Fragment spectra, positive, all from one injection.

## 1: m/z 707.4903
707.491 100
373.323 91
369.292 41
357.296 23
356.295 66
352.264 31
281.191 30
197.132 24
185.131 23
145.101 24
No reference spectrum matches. No formula scored well. By mass alone: 145.101 C11H13+. Observed at 9.4 min.

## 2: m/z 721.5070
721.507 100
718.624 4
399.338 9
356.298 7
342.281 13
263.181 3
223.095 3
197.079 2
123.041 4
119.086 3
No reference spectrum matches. No formula scored well. By mass alone: 119.086 C9H11+. Observed at 8.4 min.

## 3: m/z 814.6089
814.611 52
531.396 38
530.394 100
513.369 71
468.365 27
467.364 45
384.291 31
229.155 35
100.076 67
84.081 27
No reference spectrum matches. No formula scored well. By mass alone: 100.076 C5H10NO+, 84.081 C5H10N+. Often a marker: 84.081 (lysine or pipecolate immonium); isomers are possible. Observed at 9.3 min.

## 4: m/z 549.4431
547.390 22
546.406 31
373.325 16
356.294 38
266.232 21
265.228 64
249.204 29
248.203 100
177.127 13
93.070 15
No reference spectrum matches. No formula scored well. By mass alone: 93.070 C7H9+. Observed at 9.0 min.

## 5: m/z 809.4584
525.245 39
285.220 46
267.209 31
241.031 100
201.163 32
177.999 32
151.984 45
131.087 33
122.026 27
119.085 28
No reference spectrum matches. No formula scored well. By mass alone: 119.085 C9H11+. Observed at 9.4 min.

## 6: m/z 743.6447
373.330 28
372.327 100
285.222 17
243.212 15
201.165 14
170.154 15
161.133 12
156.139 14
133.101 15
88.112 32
Possibly a dimer of the ion at 372.327. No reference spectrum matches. Tentative formulas, best first: C50H83N2O2+, score 0.11. By mass alone: 170.154 C10H20NO+, 161.133 C12H17+, 156.139 C9H18NO+, 133.101 C10H13+, 88.112 C5H14N+. Observed at 8.8 min.

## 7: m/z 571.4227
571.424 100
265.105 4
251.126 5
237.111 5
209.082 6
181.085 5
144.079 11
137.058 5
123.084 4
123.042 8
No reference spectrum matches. No formula scored well. Observed at 9.0 min.

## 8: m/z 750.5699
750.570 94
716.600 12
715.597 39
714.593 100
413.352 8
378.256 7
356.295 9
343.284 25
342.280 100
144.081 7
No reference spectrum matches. No formula scored well. Losses from the precursor: HCl to 714.593. By mass alone: 144.081 C10H10N+. Observed at 8.3 min.

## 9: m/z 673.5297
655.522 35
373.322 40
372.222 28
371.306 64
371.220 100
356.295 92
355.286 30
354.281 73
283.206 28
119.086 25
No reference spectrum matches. No formula scored well. By mass alone: 119.086 C9H11+. Observed at 9.3 min.

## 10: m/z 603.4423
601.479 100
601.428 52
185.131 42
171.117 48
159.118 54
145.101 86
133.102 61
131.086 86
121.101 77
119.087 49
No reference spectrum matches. No formula scored well. By mass alone: 159.118 C12H15+, 145.101 C11H13+, 133.102 C10H13+, 131.086 C10H11+, 121.101 C9H13+. Observed at 9.7 min.

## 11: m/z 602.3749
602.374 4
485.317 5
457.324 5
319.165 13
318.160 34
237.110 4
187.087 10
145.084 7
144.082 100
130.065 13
Peaks explained: 318.160 C20H20N3O+, 187.087 C11H11N2O+, 144.082 C10H10N+, 130.065 C9H8N+. Best ion formula, uncertain: C40H48N3O2+. Observed at 8.7 min.

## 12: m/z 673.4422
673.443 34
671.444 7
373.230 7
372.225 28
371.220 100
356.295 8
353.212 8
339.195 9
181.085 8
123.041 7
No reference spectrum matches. No formula scored well. Observed at 9.3 min.

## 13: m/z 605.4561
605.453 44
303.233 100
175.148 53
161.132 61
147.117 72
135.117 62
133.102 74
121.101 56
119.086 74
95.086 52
Peaks explained: 303.233 C20H31O2+, 133.102 C10H13+. Best ion formula, uncertain: C40H61O4+. Observed at 8.1 min.

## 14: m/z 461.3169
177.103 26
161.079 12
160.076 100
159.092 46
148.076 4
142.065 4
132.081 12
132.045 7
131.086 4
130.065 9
Assigned ions: 177.103 C10H13N2O+, 160.076 C10H10NO+, 159.092 C10H11N2+. A weak lead: FA 20:5 amide of serotonin, C30H40N2O2, [M+H]+. Observed at 8.3 min.

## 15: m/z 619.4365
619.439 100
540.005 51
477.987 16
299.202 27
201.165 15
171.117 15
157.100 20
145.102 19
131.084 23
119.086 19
Assigned ions: 299.202 C20H27O2+, 145.102 C11H13+. Best ion formula, uncertain: C40H59O5+. Observed at 8.9 min.

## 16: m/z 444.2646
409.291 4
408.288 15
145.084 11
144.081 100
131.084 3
Best ion formula, uncertain: C28H34N3O2+. Class: Indoles and derivatives. Observed at 8.5 min.

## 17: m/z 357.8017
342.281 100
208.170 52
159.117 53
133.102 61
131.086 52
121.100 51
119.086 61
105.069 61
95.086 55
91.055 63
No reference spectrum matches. No formula scored well. By mass alone: 131.086 C10H11+, 119.086 C9H11+, 95.086 C7H11+, 91.055 C7H7+. Often a marker: 91.055 (benzyl or tropylium); isomers are possible. Observed at 8.3 min.

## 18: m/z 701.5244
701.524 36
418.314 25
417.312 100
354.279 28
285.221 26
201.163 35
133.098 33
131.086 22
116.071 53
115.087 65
Assigned ions: 417.312 C25H41N2O3+, 116.071 C5H10NO2+, 115.087 C5H11N2O+. Tentatively CCC=CCC=CCC=CCC=CCC=CCCCC(=O)NCCCC(NC(=O)CCCC=CCC=CCC=CCC=CCC=CCC)C(=O)O or a related isomer (C45H68N2O4, [M+H]+). Observed at 9.5 min.
Chance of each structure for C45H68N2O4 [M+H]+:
0.50 CCC=CCC=CCC=CCC=CCC=CCCCC(=O)NCCCC(NC(=O)CCCC=CCC=CCC=CCC=CCC=CCC)C(=O)O
0.03 CCC=CCC=CCC=CCC=CCC=CCCCC(=O)NC(CCCN)C(=O)OC(=O)CCCC=CCC=CCC=CCC=CCC=CCC (in silico)
0.47 other

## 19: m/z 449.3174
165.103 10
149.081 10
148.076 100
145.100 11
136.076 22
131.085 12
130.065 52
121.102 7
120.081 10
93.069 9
Fragments: 165.103 C9H13N2O+, 148.076 C9H10NO+, 136.076 C8H10NO+, 130.065 C9H8N+, 120.081 C8H10N+, 93.069 C7H9+. Best ion formula, uncertain: C29H41N2O2+. Observed at 8.4 min.
Chance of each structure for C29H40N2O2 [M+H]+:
0.17 CCC=CCC=CCC=CCC=CCC=CCCCC(=O)NCCC(=O)c1ccccc1N (in silico)
0.83 other

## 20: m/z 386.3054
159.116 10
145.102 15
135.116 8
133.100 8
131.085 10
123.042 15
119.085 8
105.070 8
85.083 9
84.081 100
Peaks explained: 145.102 C11H13+, 135.116 C10H15+, 105.070 C8H9+, 84.081 C5H10N+. Best ion formula, uncertain: C25H40NO2+. Observed at 8.3 min.

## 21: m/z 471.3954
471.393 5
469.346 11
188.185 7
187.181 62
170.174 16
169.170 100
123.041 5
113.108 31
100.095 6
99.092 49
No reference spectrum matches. Tentative formulas, best first: C30H51N2O2+, score 0.78. The first would be C30H50N2O2 as [M+H]+. Assuming C30H51N2O2+: main product ions: 187.181 C10H23N2O+, 169.170 C10H21N2+, 113.108 C6H13N2+, 99.092 C5H11N2+. Observed at 9.6 min.

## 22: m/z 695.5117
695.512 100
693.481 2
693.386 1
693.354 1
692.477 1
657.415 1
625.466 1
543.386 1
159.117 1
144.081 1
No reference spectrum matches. No formula scored well. By mass alone: 159.117 C12H15+, 144.081 C10H10N+. Observed at 9.1 min.

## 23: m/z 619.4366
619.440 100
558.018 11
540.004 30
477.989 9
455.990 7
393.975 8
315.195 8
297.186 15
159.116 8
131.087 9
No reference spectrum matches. No formula scored well. By mass alone: 159.116 C12H15+. Observed at 9.4 min.

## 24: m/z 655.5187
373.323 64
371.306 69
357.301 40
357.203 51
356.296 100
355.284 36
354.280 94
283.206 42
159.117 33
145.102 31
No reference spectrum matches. No formula scored well. By mass alone: 159.117 C12H15+. Observed at 9.1 min.

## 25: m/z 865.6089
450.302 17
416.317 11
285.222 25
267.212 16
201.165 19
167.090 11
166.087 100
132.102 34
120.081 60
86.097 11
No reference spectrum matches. No formula scored well. By mass alone: 132.102 C6H14NO2+, 120.081 C8H10N+, 86.097 C5H12N+. Often a marker: 120.081 (phenylalanine immonium); isomers are possible. Observed at 8.2 min.

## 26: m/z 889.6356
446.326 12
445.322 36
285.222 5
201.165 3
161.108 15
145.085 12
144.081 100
C60H81N4O2+; most likely C30H40N2O as [2M+H]+. No structure assigned. This ion alone may not settle the call. Observed at 8.5 min.

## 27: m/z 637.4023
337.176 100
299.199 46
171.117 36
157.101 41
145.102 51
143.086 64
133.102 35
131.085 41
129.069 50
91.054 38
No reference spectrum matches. No formula scored well. By mass alone: 171.117 C13H15+, 145.102 C11H13+, 143.086 C11H11+, 133.102 C10H13+, 91.054 C7H7+. Often a marker: 91.054 (benzyl or tropylium); isomers are possible. Observed at 9.6 min.

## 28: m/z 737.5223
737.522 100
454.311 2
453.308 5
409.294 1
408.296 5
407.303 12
Tentatively CCC=CCC=CCC=CCC=CCC=CCCCC(=O)NCCCCC(NC(=O)CCCC=CCC=CCC=CCC=CCC=CCC)C(=O)O or a related isomer (C46H70N2O4, [M+Na]+). This ion alone may not settle the call. Observed at 9.6 min.

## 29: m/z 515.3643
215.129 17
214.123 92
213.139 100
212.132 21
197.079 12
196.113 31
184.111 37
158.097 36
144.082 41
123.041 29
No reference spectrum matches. No formula scored well. By mass alone: 158.097 C11H12N+, 144.082 C10H10N+. Observed at 9.0 min.

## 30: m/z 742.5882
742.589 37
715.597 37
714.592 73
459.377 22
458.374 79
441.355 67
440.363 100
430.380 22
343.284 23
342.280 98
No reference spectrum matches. No formula scored well. Losses from the precursor: CO to 714.592. Observed at 9.7 min.

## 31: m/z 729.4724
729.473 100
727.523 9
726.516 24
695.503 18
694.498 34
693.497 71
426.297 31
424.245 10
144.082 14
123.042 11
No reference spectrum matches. No formula scored well. Losses from the precursor: HCl to 693.497. By mass alone: 144.082 C10H10N+. Observed at 9.4 min.

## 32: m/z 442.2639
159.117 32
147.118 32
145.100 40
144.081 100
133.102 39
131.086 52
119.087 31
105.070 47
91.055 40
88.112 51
Best ion formula, uncertain: C23H40NO5S+. This spectrum alone may not be enough to confirm it. Observed at 8.8 min.

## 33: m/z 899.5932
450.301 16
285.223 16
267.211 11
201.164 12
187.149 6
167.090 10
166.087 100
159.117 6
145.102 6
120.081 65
A weak lead: FA 20:5 amide of phenylalanine, C29H39NO3, [2M+H]+. This ion alone may not settle the call. Observed at 8.2 min.

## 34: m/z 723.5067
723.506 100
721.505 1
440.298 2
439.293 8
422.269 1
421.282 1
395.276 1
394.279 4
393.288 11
C45H68N2NaO4+; most likely C45H68N2O4 as [M+Na]+. No structure assigned. This ion alone may not settle the call. Observed at 9.5 min.

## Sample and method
Acquired on: maXis
Run type: standard
Material: synthetic N-acyl amide mixture from C20:5 fatty acid
Method: LC-MS/MS positive mode, maXis Q-ToF
Title: Synthetic mixtures of acyl amides
Accession: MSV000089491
